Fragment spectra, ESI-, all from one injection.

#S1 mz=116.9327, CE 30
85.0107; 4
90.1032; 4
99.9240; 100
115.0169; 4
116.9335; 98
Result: Reads as inorganic or metal-containing ion. (p = 0.65) The spectrum may be mixed. Observed at 8 s.

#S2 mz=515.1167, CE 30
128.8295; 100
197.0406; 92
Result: The ion is C25H23O12-. This scan alone may not settle the call. The spectrum may be mixed. Observed at 23 s.

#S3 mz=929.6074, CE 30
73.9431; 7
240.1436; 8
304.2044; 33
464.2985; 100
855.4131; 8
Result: Ion formula probably C52H85N2O12-. (p = 0.85). Observed at 24 s.
Peak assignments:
240.1436 = C9H22NO6-
304.2044 = C22H26N-
464.2985 = C26H42NO6-

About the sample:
Source: Homo sapiens
Acquired on: Thermo Q Exactive Plus Orbitrap
This injection: time: time point 10; material: jejunum lumen supernatant; method: CSH, negative mode; factor: Time point 10
Project: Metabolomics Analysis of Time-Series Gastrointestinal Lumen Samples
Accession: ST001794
